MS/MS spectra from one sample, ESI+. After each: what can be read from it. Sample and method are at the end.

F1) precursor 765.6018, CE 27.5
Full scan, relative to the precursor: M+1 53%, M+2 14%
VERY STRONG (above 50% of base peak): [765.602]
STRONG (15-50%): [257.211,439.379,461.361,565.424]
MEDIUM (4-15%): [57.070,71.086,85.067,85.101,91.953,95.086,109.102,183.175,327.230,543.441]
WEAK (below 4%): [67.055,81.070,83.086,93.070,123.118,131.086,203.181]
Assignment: Tentative composition C47H82NaO6+. Retention 17.5 min.
Peak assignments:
- m/z 765.602 C47H82NaO6+ (precursor)
- m/z 565.424 C35H58NaO4+
- m/z 257.211 C15H29O3+
- m/z 203.181 C15H23+
- m/z 183.175 C12H23O+
- m/z 131.086 C10H11+
- m/z 123.118 C9H15+
- m/z 109.102 C8H13+
- m/z 95.086 C7H11+
- m/z 93.070 C7H9+
- m/z 85.101 C6H13+
- m/z 83.086 C6H11+
- m/z 81.070 C6H9+
- m/z 71.086 C5H11+
- m/z 67.055 C5H7+
- m/z 57.070 C4H9+

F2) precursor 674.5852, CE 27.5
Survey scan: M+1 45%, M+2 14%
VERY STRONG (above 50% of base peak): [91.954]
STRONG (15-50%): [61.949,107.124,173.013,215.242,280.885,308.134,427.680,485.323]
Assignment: Composition C41H81KNO3+; not identified further. This ion alone may not settle the call. Some main peaks are unassigned, so the spectrum may be mixed. Retention 17.4 min.

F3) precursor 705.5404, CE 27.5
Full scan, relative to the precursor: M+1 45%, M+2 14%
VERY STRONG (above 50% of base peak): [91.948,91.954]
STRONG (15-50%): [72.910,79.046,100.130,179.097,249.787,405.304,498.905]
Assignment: Composition C41H78KO6+; not identified further. This ion alone may not settle the call. Some main peaks are unassigned, so the spectrum may be mixed. Retention 17.7 min.

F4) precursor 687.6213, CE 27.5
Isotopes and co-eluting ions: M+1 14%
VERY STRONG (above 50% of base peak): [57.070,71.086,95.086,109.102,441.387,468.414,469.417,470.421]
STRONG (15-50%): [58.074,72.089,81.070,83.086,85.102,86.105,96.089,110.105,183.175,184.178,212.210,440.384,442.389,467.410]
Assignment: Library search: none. No formula scored well. Small ions: 109.102 C8H13+, 95.086 C7H11+, 85.102 C6H13+, 83.086 C6H11+, 81.070 C6H9+, 71.086 C5H11+, 57.070 C4H9+. Retention 17.7 min.

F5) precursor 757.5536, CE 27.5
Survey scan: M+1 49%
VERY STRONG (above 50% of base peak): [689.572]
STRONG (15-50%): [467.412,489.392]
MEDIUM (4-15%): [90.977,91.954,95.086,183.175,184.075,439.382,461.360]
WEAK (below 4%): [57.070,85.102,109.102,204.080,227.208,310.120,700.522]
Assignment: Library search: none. Formula candidates: C44H78NaO8+ 0.09. Retention 17.6 min.

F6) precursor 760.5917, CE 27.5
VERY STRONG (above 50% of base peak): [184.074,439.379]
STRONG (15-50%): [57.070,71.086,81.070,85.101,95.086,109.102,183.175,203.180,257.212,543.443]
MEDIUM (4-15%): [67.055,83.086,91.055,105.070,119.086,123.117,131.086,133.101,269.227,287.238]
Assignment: Tentative composition C42H83NO8P+. A better scan would help confirm this. (p = 0.71) The spectrum may be mixed. Retention 17.5 min.
Peak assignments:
- m/z 439.379 C27H51O4+
- m/z 287.238 C20H31O+
- m/z 269.227 C20H29+
- m/z 257.212 C15H29O3+
- m/z 203.180 C15H23+
- m/z 184.074 C5H15NO4P+
- m/z 183.175 C12H23O+
- m/z 133.101 C10H13+
- m/z 131.086 C10H11+
- m/z 123.117 C9H15+
- m/z 119.086 C9H11+
- m/z 109.102 C8H13+
- m/z 105.070 C8H9+
- m/z 95.086 C7H11+
- m/z 91.055 C7H7+
- m/z 85.101 C6H13+
- m/z 83.086 C6H11+
- m/z 81.070 C6H9+
- m/z 71.086 C5H11+
- m/z 67.055 C5H7+
- m/z 57.070 C4H9+

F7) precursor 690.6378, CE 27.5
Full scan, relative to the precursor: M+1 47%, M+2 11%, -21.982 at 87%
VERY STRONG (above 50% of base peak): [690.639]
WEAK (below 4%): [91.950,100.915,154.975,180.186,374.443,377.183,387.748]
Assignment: Composition C42H85NNaO4+; not identified further. This ion alone may not settle the call. Retention 17.4 min.

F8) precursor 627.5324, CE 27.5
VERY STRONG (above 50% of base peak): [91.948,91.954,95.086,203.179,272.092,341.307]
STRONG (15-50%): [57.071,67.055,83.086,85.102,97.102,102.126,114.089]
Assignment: Tentative composition C41H71O4+. Retention 17.6 min.
Peak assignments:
- m/z 341.307 C21H41O3+
- m/z 203.179 C15H23+
- m/z 97.102 C7H13+
- m/z 95.086 C7H11+
- m/z 85.102 C6H13+
- m/z 83.086 C6H11+
- m/z 67.055 C5H7+
- m/z 57.071 C4H9+

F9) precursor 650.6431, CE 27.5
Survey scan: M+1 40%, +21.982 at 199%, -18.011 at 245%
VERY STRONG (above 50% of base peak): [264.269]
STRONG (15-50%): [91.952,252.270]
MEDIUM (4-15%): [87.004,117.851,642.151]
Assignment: Likely formula C42H83NO3 ([M+H]+, ion C42H84NO3+). Class: Sphingolipids. (p = 0.93). Retention 17.7 min.
Peak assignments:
- m/z 264.269 C18H34N+
- m/z 252.270 C17H34N+

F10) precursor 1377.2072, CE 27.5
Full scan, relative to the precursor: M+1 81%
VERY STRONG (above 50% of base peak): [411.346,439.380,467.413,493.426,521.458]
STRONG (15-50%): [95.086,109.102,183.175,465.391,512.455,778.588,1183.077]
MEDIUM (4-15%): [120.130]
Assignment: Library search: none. No formula scored well. Small ions: 109.102 C8H13+, 95.086 C7H11+. Retention 17.7 min.

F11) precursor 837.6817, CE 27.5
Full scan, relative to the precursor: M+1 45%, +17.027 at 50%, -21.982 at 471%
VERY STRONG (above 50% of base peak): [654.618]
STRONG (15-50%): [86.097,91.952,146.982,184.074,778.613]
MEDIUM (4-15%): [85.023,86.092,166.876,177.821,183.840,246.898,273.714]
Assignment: Likely the lipid SM 42:1;O2 (C47H95N2O6P, [M+Na]+). (p = 0.77). Retention 17.4 min.
Peak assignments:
- m/z 778.613 C44H86NNaO6P+ (loss of C3H9N)
- m/z 86.097 C5H12N+

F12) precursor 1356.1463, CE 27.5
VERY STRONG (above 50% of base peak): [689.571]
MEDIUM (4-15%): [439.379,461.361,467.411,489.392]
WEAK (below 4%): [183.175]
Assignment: Tentative composition C82H156NaO12+. Some main peaks are unassigned, so the spectrum may be mixed. Retention 17.7 min.

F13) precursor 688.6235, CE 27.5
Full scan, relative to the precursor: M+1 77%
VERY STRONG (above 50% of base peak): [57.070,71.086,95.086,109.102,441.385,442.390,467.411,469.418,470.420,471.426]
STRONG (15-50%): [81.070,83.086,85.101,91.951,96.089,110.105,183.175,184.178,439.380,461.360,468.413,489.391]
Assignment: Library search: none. Formula candidates: C44H82NO4+ 0.62. If C44H82NO4+: assigned ions: 489.391 C31H53O4+, 470.420 C28H56NO4+, 467.411 C29H55O4+, 461.360 C29H49O4+, 442.390 C26H52NO4+, 439.380 C27H51O4+, 183.175 C12H23O+, 109.102 C8H13+, 95.086 C7H11+, 85.101 C6H13+, 83.086 C6H11+, 81.070 C6H9+, 71.086 C5H11+, 57.070 C4H9+. Retention 17.6 min.

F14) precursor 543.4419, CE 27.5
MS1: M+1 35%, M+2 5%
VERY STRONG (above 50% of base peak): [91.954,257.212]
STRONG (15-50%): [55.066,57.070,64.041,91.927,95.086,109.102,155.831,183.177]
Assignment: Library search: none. No formula scored well. Small ions: 109.102 C8H13+, 95.086 C7H11+, 57.070 C4H9+. Retention 17.5 min.

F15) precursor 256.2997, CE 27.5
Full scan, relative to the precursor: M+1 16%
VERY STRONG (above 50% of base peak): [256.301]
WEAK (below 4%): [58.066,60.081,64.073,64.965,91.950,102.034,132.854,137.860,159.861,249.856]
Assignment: Tentative composition C17H38N+. Retention 17.4 min.

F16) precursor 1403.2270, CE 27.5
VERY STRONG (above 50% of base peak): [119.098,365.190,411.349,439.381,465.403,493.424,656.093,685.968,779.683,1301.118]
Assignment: Tentative composition C86H164NO12+. Retention 17.7 min.
Peak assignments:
- m/z 1301.118 C80H150NO11+
- m/z 493.424 C31H57O4+
- m/z 439.381 C27H51O4+
- m/z 411.349 C25H47O4+
- m/z 365.190 C27H25O+

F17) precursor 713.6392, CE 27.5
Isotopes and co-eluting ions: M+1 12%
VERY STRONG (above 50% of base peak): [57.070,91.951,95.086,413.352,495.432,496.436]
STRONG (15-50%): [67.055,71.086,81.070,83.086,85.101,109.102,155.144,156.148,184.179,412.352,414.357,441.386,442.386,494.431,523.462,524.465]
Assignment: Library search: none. Formula candidates: C42H85N2O6+ 0.10. Small ions: 109.102 C8H13+, 95.086 C7H11+, 85.101 C6H13+, 83.086 C6H11+, 81.070 C6H9+, 71.086 C5H11+, 67.055 C5H7+, 57.070 C4H9+. Retention 17.7 min.

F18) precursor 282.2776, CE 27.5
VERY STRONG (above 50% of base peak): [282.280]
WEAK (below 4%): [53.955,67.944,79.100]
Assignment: Tentative composition C18H36NO+. Retention 17.6 min.

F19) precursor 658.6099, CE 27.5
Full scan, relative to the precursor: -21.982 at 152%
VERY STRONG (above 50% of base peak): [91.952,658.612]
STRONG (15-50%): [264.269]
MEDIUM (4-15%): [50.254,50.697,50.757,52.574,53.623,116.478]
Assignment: Tentative composition C41H81NNaO3+. This ion alone may not settle the call. Some main peaks are unassigned, so the spectrum may be mixed. Retention 17.6 min.

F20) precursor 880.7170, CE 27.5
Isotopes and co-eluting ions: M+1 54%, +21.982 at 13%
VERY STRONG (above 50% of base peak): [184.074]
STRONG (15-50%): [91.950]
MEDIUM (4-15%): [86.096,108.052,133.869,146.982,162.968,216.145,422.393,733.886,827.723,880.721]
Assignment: Likely the lipid PC O-44:4 (C52H98NO7P, [M+H]+). A better scan would help confirm this. (p = 0.75). Retention 17.4 min.
Peak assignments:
- m/z 880.721 C52H99NO7P+ (precursor)
- m/z 184.074 C5H15NO4P+
- m/z 86.096 C5H12N+

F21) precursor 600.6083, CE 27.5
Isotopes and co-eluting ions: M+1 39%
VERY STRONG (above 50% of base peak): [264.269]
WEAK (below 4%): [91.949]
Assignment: Tentative composition C41H78NO+. This ion alone may not settle the call. (p = 0.75). Retention 17.4 min.
Peak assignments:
- m/z 264.269 C18H34N+

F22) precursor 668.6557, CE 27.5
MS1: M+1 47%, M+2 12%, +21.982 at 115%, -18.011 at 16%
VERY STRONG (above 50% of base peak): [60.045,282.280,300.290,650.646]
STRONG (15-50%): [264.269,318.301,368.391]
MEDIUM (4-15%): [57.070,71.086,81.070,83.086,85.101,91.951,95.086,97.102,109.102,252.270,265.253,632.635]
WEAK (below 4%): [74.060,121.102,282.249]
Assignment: Tentatively the lipid Cer 42:0;O3 (C42H85NO4, [M+H]+). (p = 0.55). Retention 17.4 min.
Peak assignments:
- m/z 650.646 C42H84NO3+ (loss of H2O)
- m/z 632.635 C42H82NO2+ (loss of 2 H2O)
- m/z 368.391 C24H50NO+
- m/z 318.301 C18H40NO3+
- m/z 300.290 C18H38NO2+
- m/z 282.280 C18H36NO+
- m/z 265.253 C18H33O+
- m/z 264.269 C18H34N+
- m/z 252.270 C17H34N+
- m/z 109.102 C8H13+
- m/z 97.102 C7H13+
- m/z 95.086 C7H11+
- m/z 85.101 C6H13+
- m/z 83.086 C6H11+
- m/z 81.070 C6H9+
- m/z 71.086 C5H11+
- m/z 60.045 C2H6NO+
- m/z 57.070 C4H9+

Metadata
Organism or sample type: Mus musculus
Mass spectrometer: Thermo Q Exactive Orbitrap
Study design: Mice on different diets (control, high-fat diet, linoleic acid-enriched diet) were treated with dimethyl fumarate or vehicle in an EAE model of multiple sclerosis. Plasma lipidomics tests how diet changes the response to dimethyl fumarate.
Material: blood plasma
Treatment: dimethyl fumarate
Medium: linoleic acid-enriched diet
Sample metadata: chromatography: Reversed phase; Thermo Acclaim C30 (150 x 2.1mm,3um); sample source: Plasma
Title: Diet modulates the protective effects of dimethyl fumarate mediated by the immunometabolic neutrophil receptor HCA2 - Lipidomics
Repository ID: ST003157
